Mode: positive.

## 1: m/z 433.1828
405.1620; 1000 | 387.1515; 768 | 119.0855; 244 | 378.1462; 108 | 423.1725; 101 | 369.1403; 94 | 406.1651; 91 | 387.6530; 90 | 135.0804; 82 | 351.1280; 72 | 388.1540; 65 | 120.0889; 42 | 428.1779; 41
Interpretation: By mass alone: 135.0804 C9H11O+, 119.0855 C9H11+. Formula: undetermined. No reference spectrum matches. Elutes at 332 s.

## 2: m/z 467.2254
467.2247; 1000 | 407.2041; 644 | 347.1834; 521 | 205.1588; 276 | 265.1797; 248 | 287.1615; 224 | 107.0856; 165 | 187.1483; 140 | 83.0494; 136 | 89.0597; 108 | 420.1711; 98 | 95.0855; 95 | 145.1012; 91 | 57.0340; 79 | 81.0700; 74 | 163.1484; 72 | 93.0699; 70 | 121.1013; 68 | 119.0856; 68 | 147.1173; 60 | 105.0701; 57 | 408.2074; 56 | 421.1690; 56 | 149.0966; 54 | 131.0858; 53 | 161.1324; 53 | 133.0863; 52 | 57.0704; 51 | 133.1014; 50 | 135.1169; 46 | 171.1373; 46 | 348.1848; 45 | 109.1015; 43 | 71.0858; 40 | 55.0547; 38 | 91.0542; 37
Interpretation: C22H36NaO9+; most likely C22H36O9 as [M+Na]+. No structure assigned. Confidence 0.88. Elutes at 333 s.
Peaks:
  55.0547 C4H7+
  57.0340 C3H5O+
  57.0704 C4H9+
  71.0858 C5H11+
  81.0700 C6H9+
  83.0494 C5H7O+
  89.0597 C4H9O2+
  91.0542 C7H7+
  93.0699 C7H9+
  95.0855 C7H11+
  105.0701 C8H9+
  107.0856 C8H11+
  109.1015 C8H13+
  119.0856 C9H11+
  121.1013 C9H13+
  131.0858 C10H11+
  135.1169 C10H15+
  145.1012 C11H13+
  147.1173 C11H15+
  149.0966 C10H13O+
  161.1324 C12H17+
  163.1484 C12H19+
  171.1373 C10H19O2+
  187.1483 C14H19+
  205.1588 C14H21O+
  265.1797 C16H25O3+
  287.1615 C16H24NaO3+
  347.1834 C18H28NaO5+
  407.2041 C20H32NaO7+
  467.2247 C22H36NaO9+ (precursor)

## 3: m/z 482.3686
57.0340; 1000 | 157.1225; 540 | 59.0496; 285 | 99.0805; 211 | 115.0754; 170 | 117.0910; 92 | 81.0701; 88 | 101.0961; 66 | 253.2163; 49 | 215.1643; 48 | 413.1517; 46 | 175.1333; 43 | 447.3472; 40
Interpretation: C24H52NO8+; most likely C24H48O8 as [M+NH4]+. No structure assigned. Confidence 0.88. Elutes at 335 s.
Possible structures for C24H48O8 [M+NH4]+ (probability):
  C=CCOCC(C)OCC(C)OCC(C)OCC(C)OCC(C)OCC(C)OCC(C)O (in silico) 10%
  1,5,9,13,17,21,25,29-octaoxacyclodotriacontane, C1COCCCOCCCOCCCOCCCOCCCOCCCOCCCOC1 8%
  not listed 82%
Peaks:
  57.0340 C3H5O+
  59.0496 C3H7O+
  81.0701 C6H9+
  99.0805 C6H11O+
  101.0961 C6H13O+
  115.0754 C6H11O2+
  117.0910 C6H13O2+
  157.1225 C9H17O2+
  175.1333 C9H19O3+
  215.1643 C12H23O3+
  253.2163 C16H29O2+

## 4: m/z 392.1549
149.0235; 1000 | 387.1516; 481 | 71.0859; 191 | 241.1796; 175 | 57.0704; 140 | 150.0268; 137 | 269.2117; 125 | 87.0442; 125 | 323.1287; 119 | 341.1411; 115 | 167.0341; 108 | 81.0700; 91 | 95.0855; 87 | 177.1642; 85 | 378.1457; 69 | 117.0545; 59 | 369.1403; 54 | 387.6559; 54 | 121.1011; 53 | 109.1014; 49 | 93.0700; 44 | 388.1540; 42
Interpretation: By mass alone: 121.1011 C9H13+, 117.0545 C5H9O3+, 95.0855 C7H11+, 87.0442 C4H7O2+, 81.0700 C6H9+, 71.0859 C5H11+. Formula: undetermined. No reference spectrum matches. Elutes at 336 s.

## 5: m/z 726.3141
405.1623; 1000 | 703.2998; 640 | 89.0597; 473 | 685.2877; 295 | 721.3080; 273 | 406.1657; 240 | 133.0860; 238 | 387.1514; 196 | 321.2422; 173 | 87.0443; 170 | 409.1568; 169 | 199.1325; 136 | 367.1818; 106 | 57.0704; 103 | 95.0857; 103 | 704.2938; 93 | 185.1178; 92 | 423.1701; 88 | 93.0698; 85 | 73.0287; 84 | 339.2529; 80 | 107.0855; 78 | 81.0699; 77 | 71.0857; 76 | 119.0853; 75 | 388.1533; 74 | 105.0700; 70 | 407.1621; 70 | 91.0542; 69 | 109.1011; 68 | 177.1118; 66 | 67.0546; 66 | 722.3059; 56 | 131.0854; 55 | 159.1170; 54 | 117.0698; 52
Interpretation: By mass alone: 159.1170 C12H15+, 131.0854 C10H11+, 119.0853 C9H11+, 117.0698 C9H9+, 109.1011 C8H13+, 107.0855 C8H11+, 105.0700 C8H9+, 95.0857 C7H11+, 93.0698 C7H9+, 91.0542 C7H7+, 89.0597 C4H9O2+, 87.0443 C4H7O2+, 81.0699 C6H9+, 73.0287 C3H5O2+, 71.0857 C5H11+, 67.0546 C5H7+. Formula: undetermined. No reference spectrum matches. Elutes at 336 s.

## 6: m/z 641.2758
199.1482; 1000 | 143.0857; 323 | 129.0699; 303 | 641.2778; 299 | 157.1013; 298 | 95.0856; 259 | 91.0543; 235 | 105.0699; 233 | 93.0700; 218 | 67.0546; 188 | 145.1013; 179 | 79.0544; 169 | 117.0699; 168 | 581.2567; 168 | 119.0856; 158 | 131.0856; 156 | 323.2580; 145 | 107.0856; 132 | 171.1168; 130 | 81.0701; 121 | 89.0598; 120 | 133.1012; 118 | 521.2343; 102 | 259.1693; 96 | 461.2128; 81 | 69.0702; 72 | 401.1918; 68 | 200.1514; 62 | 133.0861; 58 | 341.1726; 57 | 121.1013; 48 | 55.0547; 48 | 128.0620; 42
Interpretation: Ranked ion formulas (unconfirmed): C26H45N2O16+, score 0.54; C38H41O9+, score 0.13. Assuming C26H45N2O16+: peaks explained: 581.2567 C24H41N2O14+, 521.2343 C22H37N2O12+, 461.2128 C20H33N2O10+, 401.1918 C18H29N2O8+, 323.2580 C20H35O3+, 259.1693 C17H23O2+, 199.1482 C15H19+, 171.1168 C13H15+, 157.1013 C12H13+, 145.1013 C11H13+, 143.0857 C11H11+, 131.0856 C10H11+, 129.0699 C10H9+, 121.1013 C9H13+, 119.0856 C9H11+, 117.0699 C9H9+, 107.0856 C8H11+, 105.0699 C8H9+, 95.0856 C7H11+, 93.0700 C7H9+, 91.0543 C7H7+, 89.0598 C4H9O2+, 81.0701 C6H9+, 79.0544 C6H7+, 69.0702 C5H9+, 67.0546 C5H7+, 55.0547 C4H7+. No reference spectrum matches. Elutes at 336 s.

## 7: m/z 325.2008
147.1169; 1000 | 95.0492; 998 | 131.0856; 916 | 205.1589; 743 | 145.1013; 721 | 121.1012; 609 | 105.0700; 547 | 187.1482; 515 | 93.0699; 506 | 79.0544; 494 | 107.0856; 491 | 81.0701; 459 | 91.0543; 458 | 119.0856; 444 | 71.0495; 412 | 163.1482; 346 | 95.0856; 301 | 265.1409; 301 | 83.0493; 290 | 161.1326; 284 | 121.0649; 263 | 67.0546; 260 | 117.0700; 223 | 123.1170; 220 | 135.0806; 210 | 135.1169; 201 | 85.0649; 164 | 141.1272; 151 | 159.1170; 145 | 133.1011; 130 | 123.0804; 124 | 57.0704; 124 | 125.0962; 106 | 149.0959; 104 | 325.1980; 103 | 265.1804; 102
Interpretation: C18H29O5+; most likely C18H28O5 as [M+H]+. No structure assigned. A better scan would help confirm this. Confidence 0.75. Elutes at 336 s.
Peaks:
  57.0704 C4H9+
  67.0546 C5H7+
  71.0495 C4H7O+
  79.0544 C6H7+
  81.0701 C6H9+
  83.0493 C5H7O+
  85.0649 C5H9O+
  91.0543 C7H7+
  93.0699 C7H9+
  95.0492 C6H7O+
  95.0856 C7H11+
  105.0700 C8H9+
  107.0856 C8H11+
  117.0700 C9H9+
  119.0856 C9H11+
  121.0649 C8H9O+
  121.1012 C9H13+
  123.0804 C8H11O+
  123.1170 C9H15+
  125.0962 C8H13O+
  131.0856 C10H11+
  135.0806 C9H11O+
  135.1169 C10H15+
  141.1272 C9H17O+
  145.1013 C11H13+
  147.1169 C11H15+
  149.0959 C10H13O+
  159.1170 C12H15+
  161.1326 C12H17+
  163.1482 C12H19+
  187.1482 C14H19+
  205.1589 C14H21O+
  265.1804 C16H25O3+
  325.1980 C18H29O5+ (precursor)

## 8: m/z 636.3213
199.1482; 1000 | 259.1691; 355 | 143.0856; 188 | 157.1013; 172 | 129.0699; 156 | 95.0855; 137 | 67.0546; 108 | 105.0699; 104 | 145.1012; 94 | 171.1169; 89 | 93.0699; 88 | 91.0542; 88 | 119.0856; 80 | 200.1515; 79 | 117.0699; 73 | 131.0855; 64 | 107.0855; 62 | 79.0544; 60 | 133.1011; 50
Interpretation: By mass alone: 171.1169 C13H15+, 157.1013 C12H13+, 145.1012 C11H13+, 143.0856 C11H11+, 131.0855 C10H11+, 129.0699 C10H9+, 119.0856 C9H11+, 117.0699 C9H9+, 107.0855 C8H11+, 105.0699 C8H9+, 95.0855 C7H11+, 93.0699 C7H9+, 91.0542 C7H7+, 79.0544 C6H7+, 67.0546 C5H7+. Ranked ion formulas (unconfirmed): C29H50NO14+, score 0.35. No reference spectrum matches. Elutes at 337 s.

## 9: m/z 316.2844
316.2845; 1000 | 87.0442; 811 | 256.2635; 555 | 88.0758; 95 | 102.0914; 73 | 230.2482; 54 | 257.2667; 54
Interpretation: Tentatively 2-[dodecyl(2-hydroxyethyl)amino]ethyl acetate, CCCCCCCCCCCCN(CCO)CCOC(C)=O or a related isomer (C18H37NO3, [M+H]+). Confidence 0.58. Elutes at 337 s.
Possible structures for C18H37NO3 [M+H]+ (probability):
  2-[dodecyl(2-hydroxyethyl)amino]ethyl acetate, CCCCCCCCCCCCN(CCO)CCOC(C)=O 58%
  not listed 42%
Peaks:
  87.0442 C4H7O2+
  88.0758 C4H10NO+
  102.0914 C5H12NO+
  230.2482 C14H32NO+
  256.2635 C16H34NO+
  316.2845 C18H38NO3+ (precursor)

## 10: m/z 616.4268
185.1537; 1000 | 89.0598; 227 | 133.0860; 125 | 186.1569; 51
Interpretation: [M+NH4]+ of C29H58O12; best candidate, uncertain: CCCCCCCCC(=O)OCCOCCOCCOCCOCCOCCOCCOCCOCCOCCO. Confidence 0.64. Elutes at 338 s.
Possible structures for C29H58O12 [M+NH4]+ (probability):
  CCCCCCCCC(=O)OCCOCCOCCOCCOCCOCCOCCOCCOCCOCCO 64%
  not listed 36%
Peaks:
  89.0598 C4H9O2+
  185.1537 C11H21O2+

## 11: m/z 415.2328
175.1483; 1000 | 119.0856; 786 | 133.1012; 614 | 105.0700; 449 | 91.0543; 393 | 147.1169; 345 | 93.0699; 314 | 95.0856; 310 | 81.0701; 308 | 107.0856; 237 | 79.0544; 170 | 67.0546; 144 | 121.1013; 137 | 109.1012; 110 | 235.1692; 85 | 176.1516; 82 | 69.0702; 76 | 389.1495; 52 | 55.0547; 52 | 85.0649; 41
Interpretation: C21H35O8+; most likely C21H34O8 as [M+H]+. No structure assigned. Confidence 0.87. Elutes at 340 s.
Possible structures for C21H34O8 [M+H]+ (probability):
  CC(=O)OC(C)C=CC1=C(C)CC(OC2OC(CO)C(O)C(O)C2O)CC1(C)C (in silico) 11%
  not listed 89%
Peaks:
  55.0547 C4H7+
  67.0546 C5H7+
  69.0702 C5H9+
  79.0544 C6H7+
  81.0701 C6H9+
  85.0649 C5H9O+
  91.0543 C7H7+
  93.0699 C7H9+
  95.0856 C7H11+
  105.0700 C8H9+
  107.0856 C8H11+
  109.1012 C8H13+
  119.0856 C9H11+
  121.1013 C9H13+
  147.1169 C11H15+
  175.1483 C13H19+
  235.1692 C15H23O2+

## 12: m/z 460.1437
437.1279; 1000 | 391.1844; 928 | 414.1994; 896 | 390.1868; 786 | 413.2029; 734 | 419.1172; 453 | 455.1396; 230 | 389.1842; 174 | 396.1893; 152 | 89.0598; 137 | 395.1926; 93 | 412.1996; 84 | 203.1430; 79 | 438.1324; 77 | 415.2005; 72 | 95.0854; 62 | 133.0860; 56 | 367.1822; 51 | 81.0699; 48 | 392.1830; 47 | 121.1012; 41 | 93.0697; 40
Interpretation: By mass alone: 95.0854 C7H11+, 89.0598 C4H9O2+. Formula: undetermined. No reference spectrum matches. Elutes at 341 s.

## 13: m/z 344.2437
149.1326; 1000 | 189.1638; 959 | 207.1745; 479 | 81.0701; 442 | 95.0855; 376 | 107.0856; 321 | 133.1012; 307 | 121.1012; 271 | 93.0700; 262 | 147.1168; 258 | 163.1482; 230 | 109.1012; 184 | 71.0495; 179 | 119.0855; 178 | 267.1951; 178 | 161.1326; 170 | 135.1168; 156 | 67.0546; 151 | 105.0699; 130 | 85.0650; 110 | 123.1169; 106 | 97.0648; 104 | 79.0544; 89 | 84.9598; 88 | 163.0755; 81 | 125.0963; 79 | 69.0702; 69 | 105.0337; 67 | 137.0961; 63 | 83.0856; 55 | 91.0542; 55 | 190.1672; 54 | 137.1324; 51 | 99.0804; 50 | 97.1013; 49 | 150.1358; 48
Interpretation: C18H34NO5+; most likely C18H30O5 as [M+NH4]+. No structure assigned. Confidence 0.80. Elutes at 341 s.
Peaks:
  67.0546 C5H7+
  69.0702 C5H9+
  71.0495 C4H7O+
  79.0544 C6H7+
  81.0701 C6H9+
  83.0856 C6H11+
  85.0650 C5H9O+
  91.0542 C7H7+
  93.0700 C7H9+
  95.0855 C7H11+
  97.0648 C6H9O+
  97.1013 C7H13+
  99.0804 C6H11O+
  105.0337 C7H5O+
  105.0699 C8H9+
  107.0856 C8H11+
  109.1012 C8H13+
  119.0855 C9H11+
  121.1012 C9H13+
  123.1169 C9H15+
  125.0963 C8H13O+
  135.1168 C10H15+
  137.0961 C9H13O+
  137.1324 C10H17+
  147.1168 C11H15+
  149.1326 C11H17+
  161.1326 C12H17+
  163.0755 C10H11O2+
  163.1482 C12H19+
  189.1638 C14H21+
  207.1745 C14H23O+
  267.1951 C16H27O3+

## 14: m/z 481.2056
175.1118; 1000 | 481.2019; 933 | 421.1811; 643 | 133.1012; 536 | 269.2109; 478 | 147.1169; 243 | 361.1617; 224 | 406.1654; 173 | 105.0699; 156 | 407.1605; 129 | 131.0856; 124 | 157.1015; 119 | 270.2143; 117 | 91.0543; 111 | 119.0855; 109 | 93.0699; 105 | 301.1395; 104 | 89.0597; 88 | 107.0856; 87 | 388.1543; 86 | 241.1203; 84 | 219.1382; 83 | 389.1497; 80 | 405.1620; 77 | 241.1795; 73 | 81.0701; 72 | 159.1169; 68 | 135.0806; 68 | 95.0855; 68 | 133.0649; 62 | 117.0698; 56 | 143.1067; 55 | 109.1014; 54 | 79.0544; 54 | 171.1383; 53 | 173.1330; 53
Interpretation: C22H34NaO10+; most likely C22H34O10 as [M+Na]+. No structure assigned. Confidence 0.77. Elutes at 342 s.
Peaks:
  79.0544 C6H7+
  81.0701 C6H9+
  89.0597 C4H9O2+
  91.0543 C7H7+
  93.0699 C7H9+
  95.0855 C7H11+
  105.0699 C8H9+
  107.0856 C8H11+
  109.1014 C8H13+
  117.0698 C9H9+
  119.0855 C9H11+
  131.0856 C10H11+
  133.0649 C9H9O+
  135.0806 C9H11O+
  143.1067 C8H15O2+
  147.1169 C11H15+
  157.1015 C12H13+
  159.1169 C12H15+
  171.1383 C10H19O2+
  173.1330 C13H17+
  175.1118 C12H15O+
  219.1382 C14H19O2+
  241.1203 C14H18NaO2+
  241.1795 C14H25O3+
  269.2109 C16H29O3+
  361.1617 C18H26NaO6+
  481.2019 C22H34NaO10+ (precursor)

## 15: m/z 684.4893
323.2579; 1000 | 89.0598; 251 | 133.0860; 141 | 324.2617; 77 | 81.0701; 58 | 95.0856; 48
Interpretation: Ion formula probably C34H70NO12+. The call may need more than this one scan. Confidence 0.50. Elutes at 342 s.
Peaks:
  81.0701 C6H9+
  89.0598 C4H9O2+
  95.0856 C7H11+
  323.2579 C20H35O3+

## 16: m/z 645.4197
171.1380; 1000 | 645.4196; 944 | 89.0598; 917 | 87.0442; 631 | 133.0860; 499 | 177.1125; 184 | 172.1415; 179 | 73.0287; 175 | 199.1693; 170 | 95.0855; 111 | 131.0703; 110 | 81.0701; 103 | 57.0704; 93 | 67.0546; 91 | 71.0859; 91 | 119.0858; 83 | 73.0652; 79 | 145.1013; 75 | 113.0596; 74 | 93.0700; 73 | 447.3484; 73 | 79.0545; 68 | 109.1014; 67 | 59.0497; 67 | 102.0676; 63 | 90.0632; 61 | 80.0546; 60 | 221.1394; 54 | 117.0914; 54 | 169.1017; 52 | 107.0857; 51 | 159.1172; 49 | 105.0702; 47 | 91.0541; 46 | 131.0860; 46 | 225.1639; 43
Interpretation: By mass alone: 171.1380 C10H19O2+, 169.1017 C13H13+, 145.1013 C11H13+, 131.0703 C6H11O3+, 119.0858 C9H11+, 117.0914 C6H13O2+, 113.0596 C6H9O2+, 109.1014 C8H13+, 107.0857 C8H11+, 95.0855 C7H11+, 93.0700 C7H9+, 89.0598 C4H9O2+, 87.0442 C4H7O2+, 81.0701 C6H9+, 79.0545 C6H7+, 73.0652 C4H9O+, 73.0287 C3H5O2+, 71.0859 C5H11+, 67.0546 C5H7+, 57.0704 C4H9+. Ranked ion formulas (unconfirmed): C34H61O11+, score 0.45. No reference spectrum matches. Elutes at 342 s.

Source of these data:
Instrument: Q Exactive
Study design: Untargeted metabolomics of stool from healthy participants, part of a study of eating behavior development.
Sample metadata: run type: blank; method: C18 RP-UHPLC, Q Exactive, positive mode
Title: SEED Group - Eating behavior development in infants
